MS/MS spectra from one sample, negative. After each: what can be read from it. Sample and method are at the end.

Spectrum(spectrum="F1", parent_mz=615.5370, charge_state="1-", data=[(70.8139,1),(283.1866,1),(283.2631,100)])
Tentative composition C40H71O4-. This scan alone may not settle the call. Confidence 0.80. RT 192 s. CE 30.
Peaks: 283.2631 = C18H35O2-

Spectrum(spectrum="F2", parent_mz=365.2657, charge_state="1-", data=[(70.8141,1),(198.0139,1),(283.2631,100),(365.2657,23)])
Tentative composition C20H38NaO4-. Another ion of the same compound would help confirm this. Confidence 0.82. RT 193 s. CE 30.
Peaks: 283.2631 = C18H35O2- loss of C2H3NaO2 | 365.2657 = precursor

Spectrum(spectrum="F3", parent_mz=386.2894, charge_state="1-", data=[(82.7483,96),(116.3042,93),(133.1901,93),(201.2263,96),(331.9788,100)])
Tentative composition C17H36N7O3-. This scan alone may not settle the call. Much of the strong signal is not assigned to this ion. RT 183 s. CE 30.

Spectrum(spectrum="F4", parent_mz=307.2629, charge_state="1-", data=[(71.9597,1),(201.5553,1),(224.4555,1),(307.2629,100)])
Tentative composition C20H35O2-. This scan alone may not settle the call. RT 175 s. CE 30.

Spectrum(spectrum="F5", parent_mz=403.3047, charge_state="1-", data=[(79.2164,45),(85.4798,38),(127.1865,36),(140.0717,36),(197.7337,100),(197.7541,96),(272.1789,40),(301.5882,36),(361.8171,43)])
Tentative composition C22H43O6-. This scan alone may not settle the call. Much of the strong signal is not assigned to this ion. RT 183 s. CE 30.

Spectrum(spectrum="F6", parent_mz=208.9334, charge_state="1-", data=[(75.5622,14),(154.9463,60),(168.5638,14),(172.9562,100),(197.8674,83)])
Likely inorganic or metal-containing ion. Confidence 0.80. RT 175 s. CE 30.

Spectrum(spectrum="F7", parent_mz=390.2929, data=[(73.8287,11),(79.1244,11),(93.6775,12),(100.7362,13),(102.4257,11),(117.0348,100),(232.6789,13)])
Tentative composition C21H41O6-. What was isolated is the M+1 isotope of that ion. Confidence 0.82. RT 182 s. CE 30.

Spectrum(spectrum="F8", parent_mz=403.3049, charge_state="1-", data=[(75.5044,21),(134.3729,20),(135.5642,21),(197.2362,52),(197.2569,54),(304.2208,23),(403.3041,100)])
Tentative composition C22H43O6-. This scan alone may not settle the call. Much of the strong signal is not assigned to this ion. RT 186 s. CE 30.

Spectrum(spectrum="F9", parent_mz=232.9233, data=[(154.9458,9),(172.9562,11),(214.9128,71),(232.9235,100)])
Likely inorganic or metal-containing ion. Confidence 0.80. RT 174 s. CE 30.

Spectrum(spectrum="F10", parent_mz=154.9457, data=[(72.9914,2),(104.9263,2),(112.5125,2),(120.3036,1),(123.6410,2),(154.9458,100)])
Tentative composition C7HCl2-. Possibly formed in the source. RT 183 s. CE 30.

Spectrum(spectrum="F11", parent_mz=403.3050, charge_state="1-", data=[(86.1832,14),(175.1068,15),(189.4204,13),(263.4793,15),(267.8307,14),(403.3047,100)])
Tentative composition C22H43O6-. This scan alone may not settle the call. RT 181 s. CE 30.

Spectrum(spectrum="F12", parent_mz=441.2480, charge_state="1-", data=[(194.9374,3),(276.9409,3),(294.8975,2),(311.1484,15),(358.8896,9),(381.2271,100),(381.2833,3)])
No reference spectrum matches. Formula candidates: C23H37O8- 0.80. If right, neutral C23H38O8, [M-H]-. Under C23H37O8-: peaks explained: 381.2271 C21H33O6-, 311.1484 C16H23O6-. Neutral losses: C2H4O2 to 381.2271. RT 189 s. CE 30.

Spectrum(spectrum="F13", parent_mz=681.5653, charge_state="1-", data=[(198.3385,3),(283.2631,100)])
Tentative composition C41H77O7-. RT 192 s. CE 30.
Peaks: 283.2631 = C18H35O2-

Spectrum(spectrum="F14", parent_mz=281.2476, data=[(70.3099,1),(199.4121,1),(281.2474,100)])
Ion formula C18H33O2-; adduct and structure open. This scan alone may not settle the call. RT 192 s. CE 30.

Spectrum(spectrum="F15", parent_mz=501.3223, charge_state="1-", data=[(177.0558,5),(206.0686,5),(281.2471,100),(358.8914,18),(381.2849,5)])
Tentative composition C30H45O6-. This scan alone may not settle the call. Confidence 0.82. RT 190 s. CE 30.
Peaks: 177.0558 = C10H9O3- | 281.2471 = C18H33O2-

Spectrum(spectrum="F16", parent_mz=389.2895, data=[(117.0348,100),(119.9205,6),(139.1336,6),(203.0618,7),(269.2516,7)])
Tentative composition C21H41O6-. Confidence 0.52. RT 182 s. CE 30.
Peaks: 117.0348 = C8H5O-

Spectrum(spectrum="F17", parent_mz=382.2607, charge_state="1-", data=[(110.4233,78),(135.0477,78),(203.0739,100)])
Tentative composition C21H36NO5-. This scan alone may not settle the call. Much of the strong signal is not assigned to this ion. RT 182 s. CE 30.

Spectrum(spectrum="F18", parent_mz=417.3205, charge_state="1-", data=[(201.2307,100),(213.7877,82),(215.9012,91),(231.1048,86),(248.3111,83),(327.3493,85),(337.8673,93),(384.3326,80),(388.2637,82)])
Ion formula C23H45O6-; adduct and structure open. This scan alone may not settle the call. Much of the strong signal is not assigned to this ion. RT 193 s. CE 30.

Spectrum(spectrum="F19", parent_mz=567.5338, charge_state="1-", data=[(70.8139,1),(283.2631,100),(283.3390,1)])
Ion formula C36H71O4-; adduct and structure open. Confidence 0.98. RT 191 s. CE 30.
Peaks: 283.2631 = C18H35O2-

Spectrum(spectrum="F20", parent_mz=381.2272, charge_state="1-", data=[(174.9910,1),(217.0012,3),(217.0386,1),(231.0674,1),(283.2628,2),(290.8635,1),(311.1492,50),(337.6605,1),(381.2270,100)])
Tentative composition C21H33O6-. Another ion of the same compound would help confirm this. Confidence 0.68. RT 189 s. CE 30.
Peaks: 311.1492 = C16H23O6- loss of C5H10 | 381.2270 = precursor

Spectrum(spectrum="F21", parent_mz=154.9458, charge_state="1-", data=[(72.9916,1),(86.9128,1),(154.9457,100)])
Tentative composition C7HCl2-. Possibly formed in the source. RT 181 s. CE 30.

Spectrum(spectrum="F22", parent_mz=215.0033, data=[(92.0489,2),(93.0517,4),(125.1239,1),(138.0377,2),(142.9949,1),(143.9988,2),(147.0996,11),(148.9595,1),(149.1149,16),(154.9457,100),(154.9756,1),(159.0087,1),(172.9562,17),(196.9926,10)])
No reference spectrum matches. Formula candidates: C10H9Cl2O- 0.50; C9H9ClO2P- 0.12. The spectrum may be mixed. RT 175 s. CE 30.

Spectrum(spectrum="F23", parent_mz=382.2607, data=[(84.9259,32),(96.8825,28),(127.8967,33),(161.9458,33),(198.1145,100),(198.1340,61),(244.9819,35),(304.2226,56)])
Tentative composition C21H36NO5-. This scan alone may not settle the call. Much of the strong signal is not assigned to this ion. RT 185 s. CE 30.

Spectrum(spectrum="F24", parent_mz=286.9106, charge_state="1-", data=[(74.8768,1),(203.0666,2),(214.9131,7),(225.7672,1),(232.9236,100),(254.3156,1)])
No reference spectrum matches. Formula candidates: C10H5BrClO3- 0.53. If right, neutral C10H6BrClO3, [M-H]-. RT 179 s. CE 30.

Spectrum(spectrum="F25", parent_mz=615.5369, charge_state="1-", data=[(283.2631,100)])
Tentative composition C40H71O4-. This scan alone may not settle the call. Confidence 0.80. RT 194 s. CE 30.
Peaks: 283.2631 = C18H35O2-

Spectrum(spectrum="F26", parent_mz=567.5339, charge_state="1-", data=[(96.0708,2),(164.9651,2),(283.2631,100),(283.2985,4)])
Ion formula C36H71O4-; adduct and structure open. This scan alone may not settle the call. Confidence 0.96. RT 194 s. CE 30.
Peaks: 283.2631 = C18H35O2- | 283.2985 = C19H39O-

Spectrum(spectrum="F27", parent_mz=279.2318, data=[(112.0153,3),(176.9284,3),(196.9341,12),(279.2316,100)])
Tentative composition C18H31O2-. RT 176 s. CE 30.

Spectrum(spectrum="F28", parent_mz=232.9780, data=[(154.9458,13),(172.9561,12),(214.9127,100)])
Likely inorganic or metal-containing ion. Confidence 0.80. The spectrum may be mixed. RT 179 s. CE 30.

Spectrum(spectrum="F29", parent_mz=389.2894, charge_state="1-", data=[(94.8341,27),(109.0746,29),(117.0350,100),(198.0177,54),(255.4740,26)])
Tentative composition C21H41O6-. This scan alone may not settle the call. RT 184 s. CE 30.

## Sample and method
Instrument: Thermo Q Exactive Plus Orbitrap
Preparation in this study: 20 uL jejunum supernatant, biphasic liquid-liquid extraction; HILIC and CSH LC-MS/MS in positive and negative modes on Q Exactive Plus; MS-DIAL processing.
Run type: pooled QC
Method: CSH, negative mode
Sample: material: Jejunum
Title: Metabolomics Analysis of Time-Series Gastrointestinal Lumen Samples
